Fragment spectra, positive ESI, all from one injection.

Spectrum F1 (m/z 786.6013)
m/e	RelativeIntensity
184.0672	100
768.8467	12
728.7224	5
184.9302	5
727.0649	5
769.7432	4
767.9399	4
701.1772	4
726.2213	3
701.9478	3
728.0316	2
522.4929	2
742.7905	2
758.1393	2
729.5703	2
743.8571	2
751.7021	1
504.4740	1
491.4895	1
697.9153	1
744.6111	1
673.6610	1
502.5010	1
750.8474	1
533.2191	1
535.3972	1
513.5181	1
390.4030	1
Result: Best ion formula, uncertain: C44H85NO8P+. Some main peaks are unassigned, so the spectrum may be mixed. Elutes at 84.5 min.

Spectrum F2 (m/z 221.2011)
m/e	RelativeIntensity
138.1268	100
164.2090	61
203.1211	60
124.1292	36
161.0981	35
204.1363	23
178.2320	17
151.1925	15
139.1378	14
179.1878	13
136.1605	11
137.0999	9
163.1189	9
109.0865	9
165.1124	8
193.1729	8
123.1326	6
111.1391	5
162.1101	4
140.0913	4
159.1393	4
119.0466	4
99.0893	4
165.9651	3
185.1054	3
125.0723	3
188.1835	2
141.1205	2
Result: Best ion formula, uncertain: C14H25N2+. Some main peaks are unassigned, so the spectrum may be mixed. Elutes at 85.4 min.

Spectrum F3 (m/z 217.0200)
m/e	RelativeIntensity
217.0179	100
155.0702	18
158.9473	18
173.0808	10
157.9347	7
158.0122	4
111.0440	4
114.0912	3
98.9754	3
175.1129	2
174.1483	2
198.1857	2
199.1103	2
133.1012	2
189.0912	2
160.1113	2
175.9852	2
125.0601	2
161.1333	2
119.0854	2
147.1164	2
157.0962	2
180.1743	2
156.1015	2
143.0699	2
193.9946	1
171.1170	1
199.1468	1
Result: Unassigned. Elutes at 85.2 min.

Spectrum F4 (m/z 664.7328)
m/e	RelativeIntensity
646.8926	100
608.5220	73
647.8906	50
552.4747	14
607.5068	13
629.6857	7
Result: Reads as inorganic or metal-containing ion. This scan alone may not settle the call. Estimated probability 0.75. Elutes at 85.3 min.

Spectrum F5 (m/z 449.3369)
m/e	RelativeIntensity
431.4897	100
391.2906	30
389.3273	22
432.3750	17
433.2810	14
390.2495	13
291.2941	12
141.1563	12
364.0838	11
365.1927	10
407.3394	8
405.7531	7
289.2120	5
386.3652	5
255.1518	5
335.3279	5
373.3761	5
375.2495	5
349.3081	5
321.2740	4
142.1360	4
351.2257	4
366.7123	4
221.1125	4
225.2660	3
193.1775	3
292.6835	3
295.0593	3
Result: Best ion formula, uncertain: C26H45N2O4+. This scan alone may not settle the call. Some main peaks are unassigned, so the spectrum may be mixed. Elutes at 85.2 min.

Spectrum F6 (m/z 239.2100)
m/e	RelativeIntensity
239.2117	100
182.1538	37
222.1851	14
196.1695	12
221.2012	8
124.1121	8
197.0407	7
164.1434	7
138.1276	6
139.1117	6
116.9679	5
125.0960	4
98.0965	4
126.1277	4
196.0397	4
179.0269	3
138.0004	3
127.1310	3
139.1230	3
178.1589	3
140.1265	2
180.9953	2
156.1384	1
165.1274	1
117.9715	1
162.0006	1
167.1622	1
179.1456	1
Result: Ion C14H27N2O+, likely [M+H]+ of C14H26N2O; structure open. Estimated probability 0.71. Elutes at 85.1 min.
Peak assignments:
  98.0965 C6H12N+
  124.1121 C8H14N+
  125.0960 C8H13O+
  126.1277 C8H16N+
  138.1276 C9H16N+
  139.1117 C9H15O+
  139.1230 C8H15N2+
  164.1434 C11H18N+ (C3H9NO lost)
  178.1589 C12H20N+ (C2H7NO lost)
  182.1538 C11H20NO+ (C3H7N lost)
  196.1695 C12H22NO+ (C2H5N lost)
  221.2012 C14H25N2+ (H2O lost)
  222.1851 C14H24NO+ (NH3 lost)
  239.2117 precursor

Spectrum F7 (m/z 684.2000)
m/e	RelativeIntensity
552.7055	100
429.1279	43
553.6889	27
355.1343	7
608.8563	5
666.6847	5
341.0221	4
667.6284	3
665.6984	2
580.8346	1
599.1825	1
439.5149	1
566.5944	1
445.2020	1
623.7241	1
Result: Reads as siloxane background ion. This scan alone may not settle the call. Estimated probability 0.93. Elutes at 84.4 min.

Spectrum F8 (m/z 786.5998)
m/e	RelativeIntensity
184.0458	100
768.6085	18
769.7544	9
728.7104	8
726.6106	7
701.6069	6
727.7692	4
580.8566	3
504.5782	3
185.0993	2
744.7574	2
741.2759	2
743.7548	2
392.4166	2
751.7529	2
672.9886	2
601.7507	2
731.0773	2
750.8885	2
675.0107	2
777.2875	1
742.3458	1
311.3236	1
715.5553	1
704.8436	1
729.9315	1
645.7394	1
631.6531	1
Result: Best ion formula, uncertain: C44H85NO8P+. Elutes at 85.5 min.

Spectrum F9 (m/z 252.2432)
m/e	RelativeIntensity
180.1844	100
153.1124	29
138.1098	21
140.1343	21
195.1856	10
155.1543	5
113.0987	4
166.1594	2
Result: Ion formula C15H30N3+; adduct and structure open. This scan alone may not settle the call. Some main peaks are unassigned, so the spectrum may be mixed. Elutes at 84.3 min.

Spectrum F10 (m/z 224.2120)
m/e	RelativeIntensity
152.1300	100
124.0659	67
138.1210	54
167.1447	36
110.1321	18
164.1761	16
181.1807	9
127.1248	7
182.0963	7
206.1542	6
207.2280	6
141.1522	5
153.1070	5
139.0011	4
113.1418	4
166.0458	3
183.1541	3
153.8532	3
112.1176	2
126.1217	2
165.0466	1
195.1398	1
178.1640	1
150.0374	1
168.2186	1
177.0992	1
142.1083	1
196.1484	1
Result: Ion formula C13H26N3+; adduct and structure open. This scan alone may not settle the call. Some main peaks are unassigned, so the spectrum may be mixed. Elutes at 84.8 min.

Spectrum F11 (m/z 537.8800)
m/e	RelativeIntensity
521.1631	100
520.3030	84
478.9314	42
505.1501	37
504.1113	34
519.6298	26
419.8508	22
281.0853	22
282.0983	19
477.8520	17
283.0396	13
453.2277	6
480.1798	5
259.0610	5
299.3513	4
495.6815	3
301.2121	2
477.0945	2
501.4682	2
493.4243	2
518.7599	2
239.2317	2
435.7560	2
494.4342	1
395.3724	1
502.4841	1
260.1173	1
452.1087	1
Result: Reads as inorganic or metal-containing ion. This scan alone may not settle the call. Estimated probability 0.78. Elutes at 85.3 min.

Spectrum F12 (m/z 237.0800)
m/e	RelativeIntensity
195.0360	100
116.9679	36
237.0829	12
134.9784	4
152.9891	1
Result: Probably not a sample metabolite as such: calcium adduct ion, CaC8H21O3S+. Estimated probability 0.93. Elutes at 85.1 min.

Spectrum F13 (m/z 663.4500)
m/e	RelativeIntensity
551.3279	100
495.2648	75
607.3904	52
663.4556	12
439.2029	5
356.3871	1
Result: [M+H]+ of C42H63O4P, probably Tris(2,4-di-tert-butylphenyl)phosphate, CC(C)(C)c1ccc(OP(=O)(Oc2ccc(C(C)(C)C)cc2C(C)(C)C)Oc2ccc(C(C)(C)C)cc2C(C)(C)C)c(C(C)(C)C)c1. Estimated probability 0.80. Elutes at 85.3 min.
Peak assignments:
  439.2029 C26H32O4P+
  495.2648 C30H40O4P+
  551.3279 C34H48O4P+
  607.3904 C38H56O4P+ (C4H8 lost)
  663.4556 precursor
Candidates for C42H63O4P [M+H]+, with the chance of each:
  80% Tris(2,4-di-tert-butylphenyl)phosphate, CC(C)(C)c1ccc(OP(=O)(Oc2ccc(C(C)(C)C)cc2C(C)(C)C)Oc2ccc(C(C)(C)C)cc2C(C)(C)C)c(C(C)(C)C)c1
  4% tris(3,5-ditert-butylphenyl) phosphate, CC(C)(C)c1cc(OP(=O)(Oc2cc(C(C)(C)C)cc(C(C)(C)C)c2)Oc2cc(C(C)(C)C)cc(C(C)(C)C)c2)cc(C(C)(C)C)c1
  16% other

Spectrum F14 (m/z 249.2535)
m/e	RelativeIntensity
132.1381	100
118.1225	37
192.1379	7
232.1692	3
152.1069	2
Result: Low-mass fragments fit 132.1381 C7H18NO+, 118.1225 C6H16NO+. Elutes at 84.7 min.

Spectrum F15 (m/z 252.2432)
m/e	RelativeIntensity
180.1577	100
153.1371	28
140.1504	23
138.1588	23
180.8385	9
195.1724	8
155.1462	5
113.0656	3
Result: Best ion formula, uncertain: C15H30N3+. This scan alone may not settle the call. Some main peaks are unassigned, so the spectrum may be mixed. Elutes at 85.3 min.

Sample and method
Organism or sample type: Homo sapiens
Mass spectrometer: LTQ Orbitrap Velos
Preparation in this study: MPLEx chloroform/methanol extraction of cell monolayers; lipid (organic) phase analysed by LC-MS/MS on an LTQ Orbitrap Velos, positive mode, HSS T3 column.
Sample: time: 48 h; material: primary human airway epithelial cells; treatment: mock infection; method: lipidomics LC-MS/MS positive mode, HSS T3 column, LTQ Orbitrap Velos
Title: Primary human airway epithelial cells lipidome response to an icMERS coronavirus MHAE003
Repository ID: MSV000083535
